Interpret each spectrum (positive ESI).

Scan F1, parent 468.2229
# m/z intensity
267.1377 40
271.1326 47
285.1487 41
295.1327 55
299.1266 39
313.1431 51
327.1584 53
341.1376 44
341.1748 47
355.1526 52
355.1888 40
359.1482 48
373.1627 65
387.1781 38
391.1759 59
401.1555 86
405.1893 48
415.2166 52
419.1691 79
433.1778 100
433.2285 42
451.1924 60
Likely formula C23H30O9 ([M+NH4]+, ion C23H34NO9+). Estimated probability 0.94. Observed at 466 s.
Peak formulas, by exact mass: 271.1326 = C17H19O3+ (loss of C6H15NO6); 285.1487 = C18H21O3+ (loss of C5H13NO6); 327.1584 = C20H23O4+ (loss of C3H11NO5); 341.1376 = C20H21O5+ (loss of C3H13NO4); 341.1748 = C21H25O4+ (loss of C2H9NO5); 355.1526 = C21H23O5+ (loss of C2H11NO4); 355.1888 = C22H27O4+ (loss of CH7NO5); 359.1482 = C20H23O6+ (loss of C3H11NO3); 391.1759 = C21H27O7+ (loss of C2H7NO2); 405.1893 = C22H29O7+ (loss of CH5NO2); 419.1691 = C22H27O8+ (loss of CH7NO)

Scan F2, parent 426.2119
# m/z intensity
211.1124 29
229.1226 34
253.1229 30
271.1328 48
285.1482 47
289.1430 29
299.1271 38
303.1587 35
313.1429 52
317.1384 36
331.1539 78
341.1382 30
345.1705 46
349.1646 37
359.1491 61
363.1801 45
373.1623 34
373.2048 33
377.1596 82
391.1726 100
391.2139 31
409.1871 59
Likely formula C21H28O8 ([M+NH4]+, ion C21H32NO8+). Estimated probability 0.95. Observed at 468 s.
Peak formulas, by exact mass: 211.1124 = C15H15O+; 229.1226 = C15H17O2+ (loss of C6H15NO6); 285.1482 = C18H21O3+ (loss of C3H11NO5); 289.1430 = C17H21O4+ (loss of C4H11NO4); 299.1271 = C18H19O4+ (loss of C3H13NO4); 303.1587 = C18H23O4+ (loss of C3H9NO4); 313.1429 = C19H21O4+ (loss of C2H11NO4); 317.1384 = C18H21O5+ (loss of C3H11NO3); 331.1539 = C19H23O5+ (loss of C2H9NO3); 341.1382 = C20H21O5+ (loss of CH11NO3); 345.1705 = C20H25O5+ (loss of CH7NO3); 349.1646 = C19H25O6+ (loss of C2H7NO2); 359.1491 = C20H23O6+ (loss of CH9NO2); 363.1801 = C20H27O6+ (loss of CH5NO2); 377.1596 = C20H25O7+ (loss of CH7NO); 409.1871 = C21H29O8+ (loss of NH3)

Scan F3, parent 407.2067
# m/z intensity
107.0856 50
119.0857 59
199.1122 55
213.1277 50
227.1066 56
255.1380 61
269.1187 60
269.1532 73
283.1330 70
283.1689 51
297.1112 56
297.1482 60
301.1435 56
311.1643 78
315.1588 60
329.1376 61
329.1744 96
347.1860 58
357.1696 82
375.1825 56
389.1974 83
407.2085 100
Probably not a sample metabolite as such: calcium adduct ion, CaC16H36N4O3Cl+. Estimated probability 0.53. Observed at 468 s.

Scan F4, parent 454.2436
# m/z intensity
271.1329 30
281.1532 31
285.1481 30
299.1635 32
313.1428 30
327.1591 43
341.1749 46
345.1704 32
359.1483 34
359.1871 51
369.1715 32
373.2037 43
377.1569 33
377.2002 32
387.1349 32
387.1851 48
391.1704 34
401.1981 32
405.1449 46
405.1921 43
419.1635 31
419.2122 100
Composition C23H36NO8+; not identified further. A better scan would help confirm this. Observed at 469 s.

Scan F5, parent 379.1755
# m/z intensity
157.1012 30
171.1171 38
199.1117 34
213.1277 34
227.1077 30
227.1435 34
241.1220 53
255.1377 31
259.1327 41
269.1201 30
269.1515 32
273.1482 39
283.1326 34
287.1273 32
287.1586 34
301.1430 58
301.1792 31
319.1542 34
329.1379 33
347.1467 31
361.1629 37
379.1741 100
Likely formula C20H26O7 ([M+H]+, ion C20H27O7+). Estimated probability 0.88. Observed at 473 s.
Peak formulas, by exact mass: 157.1012 = C12H13+; 171.1171 = C13H15+; 199.1117 = C14H15O+ (loss of C6H12O6); 213.1277 = C15H17O+ (loss of C5H10O6); 227.1435 = C16H19O+ (loss of C4H8O6); 241.1220 = C16H17O2+ (loss of C4H10O5); 255.1377 = C17H19O2+ (loss of C3H8O5); 259.1327 = C16H19O3+ (loss of C4H8O4); 273.1482 = C17H21O3+ (loss of C3H6O4); 283.1326 = C18H19O3+ (loss of C2H8O4); 287.1273 = C17H19O4+ (loss of C3H8O3); 301.1430 = C18H21O4+ (loss of C2H6O3); 301.1792 = C19H25O3+ (loss of CH2O4); 319.1542 = C18H23O5+ (loss of C2H4O2); 329.1379 = C19H21O5+ (loss of CH6O2); 379.1741 = C20H27O7+ precursor

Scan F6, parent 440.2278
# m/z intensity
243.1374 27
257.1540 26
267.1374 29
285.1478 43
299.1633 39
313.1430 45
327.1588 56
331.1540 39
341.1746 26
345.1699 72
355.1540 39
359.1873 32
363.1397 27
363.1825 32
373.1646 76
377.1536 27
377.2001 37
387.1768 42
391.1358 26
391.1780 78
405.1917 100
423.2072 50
Likely formula C22H30O8 ([M+NH4]+, ion C22H34NO8+). A better scan would help confirm this. Estimated probability 0.93. Observed at 474 s.
Peak formulas, by exact mass: 243.1374 = C16H19O2+ (loss of C6H15NO6); 257.1540 = C17H21O2+ (loss of C5H13NO6); 299.1633 = C19H23O3+ (loss of C3H11NO5); 313.1430 = C19H21O4+ (loss of C3H13NO4); 327.1588 = C20H23O4+ (loss of C2H11NO4); 331.1540 = C19H23O5+ (loss of C3H11NO3); 341.1746 = C21H25O4+ (loss of CH9NO4); 345.1699 = C20H25O5+ (loss of C2H9NO3); 355.1540 = C21H23O5+ (loss of CH11NO3); 373.1646 = C21H25O6+ (loss of CH9NO2); 405.1917 = C22H29O7+ (loss of H2O + NH3)

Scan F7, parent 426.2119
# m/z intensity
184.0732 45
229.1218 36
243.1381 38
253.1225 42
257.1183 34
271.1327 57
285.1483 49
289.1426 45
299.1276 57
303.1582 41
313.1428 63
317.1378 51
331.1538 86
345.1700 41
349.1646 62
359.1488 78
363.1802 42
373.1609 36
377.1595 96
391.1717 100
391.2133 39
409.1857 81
Neutral losses: NH3 to 409.1857. Observed at 474 s.

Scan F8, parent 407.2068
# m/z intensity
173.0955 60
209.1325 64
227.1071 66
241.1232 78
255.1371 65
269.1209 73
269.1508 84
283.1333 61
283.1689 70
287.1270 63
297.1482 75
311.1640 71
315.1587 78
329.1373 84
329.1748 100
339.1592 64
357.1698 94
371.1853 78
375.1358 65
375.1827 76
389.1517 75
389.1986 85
Likely formula C22H30O7 ([M+H]+, ion C22H31O7+). A better scan would help confirm this. Estimated probability 0.84. Observed at 476 s.
Peak formulas, by exact mass: 173.0955 = C12H13O+; 209.1325 = C16H17+ (loss of C6H14O7); 227.1071 = C15H15O2+ (loss of C7H16O5); 241.1232 = C16H17O2+ (loss of C6H14O5); 255.1371 = C17H19O2+ (loss of C5H12O5); 283.1689 = C19H23O2+ (loss of C3H8O5); 287.1270 = C17H19O4+ (loss of C5H12O3); 297.1482 = C19H21O3+ (loss of C3H10O4); 311.1640 = C20H23O3+ (loss of C2H8O4); 315.1587 = C19H23O4+ (loss of C3H8O3); 329.1373 = C19H21O5+ (loss of C3H10O2); 329.1748 = C20H25O4+ (loss of C2H6O3); 339.1592 = C21H23O4+ (loss of CH8O3); 357.1698 = C21H25O5+ (loss of CH6O2); 371.1853 = C22H27O5+ (loss of 2 H2O)

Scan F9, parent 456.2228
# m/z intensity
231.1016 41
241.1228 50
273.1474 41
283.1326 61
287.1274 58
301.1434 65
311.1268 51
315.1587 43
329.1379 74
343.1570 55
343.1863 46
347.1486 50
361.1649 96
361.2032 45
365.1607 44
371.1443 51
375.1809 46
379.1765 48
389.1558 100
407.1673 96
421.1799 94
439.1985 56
Likely formula C22H30O9 ([M+NH4]+, ion C22H34NO9+). Observed at 477 s.

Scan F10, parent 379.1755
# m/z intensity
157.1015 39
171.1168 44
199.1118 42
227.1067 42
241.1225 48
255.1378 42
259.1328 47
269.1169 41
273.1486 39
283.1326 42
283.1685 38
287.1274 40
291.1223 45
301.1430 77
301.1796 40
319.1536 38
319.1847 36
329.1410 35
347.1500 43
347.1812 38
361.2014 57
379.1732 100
Likely formula C20H26O7 ([M+H]+, ion C20H27O7+). Estimated probability 0.87. Observed at 480 s.
Peak formulas, by exact mass: 157.1015 = C12H13+; 171.1168 = C13H15+; 199.1118 = C14H15O+ (loss of C6H12O6); 227.1067 = C15H15O2+ (loss of C5H12O5); 241.1225 = C16H17O2+ (loss of C4H10O5); 255.1378 = C17H19O2+ (loss of C3H8O5); 259.1328 = C16H19O3+ (loss of C4H8O4); 269.1169 = C17H17O3+ (loss of C3H10O4); 273.1486 = C17H21O3+ (loss of C3H6O4); 283.1326 = C18H19O3+ (loss of C2H8O4); 283.1685 = C19H23O2+ (loss of CH4O5); 287.1274 = C17H19O4+ (loss of C3H8O3); 291.1223 = C16H19O5+ (loss of C4H8O2); 301.1430 = C18H21O4+ (loss of C2H6O3); 301.1796 = C19H25O3+ (loss of CH2O4); 319.1536 = C18H23O5+ (loss of C2H4O2); 347.1500 = C19H23O6+ (loss of CH4O); 379.1732 = C20H27O7+ precursor

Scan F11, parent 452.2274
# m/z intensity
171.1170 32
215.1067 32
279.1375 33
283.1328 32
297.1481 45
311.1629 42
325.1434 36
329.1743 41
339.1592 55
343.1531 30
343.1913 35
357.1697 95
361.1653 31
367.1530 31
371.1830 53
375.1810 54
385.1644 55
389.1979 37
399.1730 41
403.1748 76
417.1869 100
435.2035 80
Composition C23H34NO8+; not identified further. Estimated probability 0.99. Observed at 482 s.
Peak formulas, by exact mass: 171.1170 = C13H15+; 215.1067 = C14H15O2+; 311.1629 = C20H23O3+ (loss of C3H11NO5); 325.1434 = C20H21O4+ (loss of C3H13NO4); 329.1743 = C20H25O4+ (loss of C3H9NO4); 339.1592 = C21H23O4+ (loss of C2H11NO4); 343.1531 = C20H23O5+ (loss of C3H11NO3); 343.1913 = C21H27O4+ (loss of C2H7NO4); 357.1697 = C21H25O5+ (loss of C2H9NO3); 361.1653 = C20H25O6+ (loss of C3H9NO2); 367.1530 = C22H23O5+ (loss of CH11NO3); 375.1810 = C21H27O6+ (loss of C2H7NO2); 385.1644 = C22H25O6+ (loss of CH9NO2); 403.1748 = C22H27O7+ (loss of CH7NO)

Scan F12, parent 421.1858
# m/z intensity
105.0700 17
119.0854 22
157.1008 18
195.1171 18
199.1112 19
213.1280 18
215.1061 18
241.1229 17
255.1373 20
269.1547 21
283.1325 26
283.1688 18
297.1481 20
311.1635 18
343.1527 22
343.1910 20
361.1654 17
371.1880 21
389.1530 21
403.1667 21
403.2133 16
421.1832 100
Likely formula C22H28O8 ([M+H]+, ion C22H29O8+). Estimated probability 0.83. Observed at 482 s.
Peak formulas, by exact mass: 105.0700 = C8H9+; 119.0854 = C9H11+; 157.1008 = C12H13+; 195.1171 = C15H15+; 199.1112 = C14H15O+; 213.1280 = C15H17O+; 215.1061 = C14H15O2+; 241.1229 = C16H17O2+ (loss of C6H12O6); 255.1373 = C17H19O2+ (loss of C5H10O6); 269.1547 = C18H21O2+ (loss of C4H8O6); 283.1325 = C18H19O3+ (loss of C4H10O5); 283.1688 = C19H23O2+ (loss of C3H6O6); 297.1481 = C19H21O3+ (loss of C3H8O5); 311.1635 = C20H23O3+ (loss of C2H6O5); 343.1527 = C20H23O5+ (loss of C2H6O3); 343.1910 = C21H27O4+ (loss of CH2O4); 361.1654 = C20H25O6+ (loss of C2H4O2); 421.1832 = C22H29O8+ precursor

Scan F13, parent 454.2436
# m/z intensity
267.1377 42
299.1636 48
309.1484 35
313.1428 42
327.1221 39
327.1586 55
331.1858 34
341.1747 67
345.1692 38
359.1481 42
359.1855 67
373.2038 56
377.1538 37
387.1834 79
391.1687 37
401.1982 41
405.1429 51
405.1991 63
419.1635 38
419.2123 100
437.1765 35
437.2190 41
Likely formula C23H32O8 ([M+NH4]+, ion C23H36NO8+). Observed at 482 s.

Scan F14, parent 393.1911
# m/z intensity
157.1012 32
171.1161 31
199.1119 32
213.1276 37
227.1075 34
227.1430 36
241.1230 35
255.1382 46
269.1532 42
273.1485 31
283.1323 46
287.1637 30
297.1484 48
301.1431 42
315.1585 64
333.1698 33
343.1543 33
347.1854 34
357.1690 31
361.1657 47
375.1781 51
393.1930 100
Likely formula C21H28O7 ([M+H]+, ion C21H29O7+). Estimated probability 0.87. Observed at 485 s.
Peak formulas, by exact mass: 157.1012 = C12H13+; 171.1161 = C13H15+; 199.1119 = C14H15O+ (loss of C7H14O6); 213.1276 = C15H17O+ (loss of C6H12O6); 227.1075 = C15H15O2+ (loss of C6H14O5); 227.1430 = C16H19O+ (loss of C5H10O6); 241.1230 = C16H17O2+ (loss of C5H12O5); 255.1382 = C17H19O2+ (loss of C4H10O5); 269.1532 = C18H21O2+ (loss of C3H8O5); 273.1485 = C17H21O3+ (loss of C4H8O4); 283.1323 = C18H19O3+ (loss of C3H10O4); 287.1637 = C18H23O3+ (loss of C3H6O4); 297.1484 = C19H21O3+ (loss of C2H8O4); 301.1431 = C18H21O4+ (loss of C3H8O3); 315.1585 = C19H23O4+ (loss of C2H6O3); 333.1698 = C19H25O5+ (loss of C2H4O2); 343.1543 = C20H23O5+ (loss of CH6O2); 347.1854 = C20H27O5+ (loss of CH2O2); 357.1690 = C21H25O5+ (loss of 2 H2O); 361.1657 = C20H25O6+ (loss of CH4O); 393.1930 = C21H29O7+ precursor

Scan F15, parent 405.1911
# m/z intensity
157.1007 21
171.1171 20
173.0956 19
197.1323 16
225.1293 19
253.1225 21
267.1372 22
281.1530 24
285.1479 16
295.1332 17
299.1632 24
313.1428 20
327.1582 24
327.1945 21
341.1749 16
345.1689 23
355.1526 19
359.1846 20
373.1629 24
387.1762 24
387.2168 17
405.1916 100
Likely formula C22H28O7 ([M+H]+, ion C22H29O7+). Estimated probability 0.85. Observed at 487 s.
Peak formulas, by exact mass: 157.1007 = C12H13+; 171.1171 = C13H15+; 173.0956 = C12H13O+; 197.1323 = C15H17+; 253.1225 = C17H17O2+ (loss of C5H12O5); 267.1372 = C18H19O2+ (loss of C4H10O5); 281.1530 = C19H21O2+ (loss of C3H8O5); 285.1479 = C18H21O3+ (loss of C4H8O4); 295.1332 = C19H19O3+ (loss of C3H10O4); 299.1632 = C19H23O3+ (loss of C3H6O4); 313.1428 = C19H21O4+ (loss of C3H8O3); 327.1582 = C20H23O4+ (loss of C2H6O3); 327.1945 = C21H27O3+ (loss of CH2O4); 341.1749 = C21H25O4+ (loss of CH2O2 + H2O); 345.1689 = C20H25O5+ (loss of C2H4O2); 355.1526 = C21H23O5+ (loss of CH6O2); 359.1846 = C21H27O5+ (loss of CH2O2); 373.1629 = C21H25O6+ (loss of CH4O); 405.1916 = C22H29O7+ precursor

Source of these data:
Source given for the study: environmental samples
Acquired on: Q Exactive
Study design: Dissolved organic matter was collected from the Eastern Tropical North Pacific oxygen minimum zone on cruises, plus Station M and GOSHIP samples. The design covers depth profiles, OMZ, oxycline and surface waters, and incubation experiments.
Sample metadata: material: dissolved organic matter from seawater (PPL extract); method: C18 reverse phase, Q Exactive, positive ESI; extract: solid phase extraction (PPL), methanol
Title: Lab ETNP 2017 and 2018
Repository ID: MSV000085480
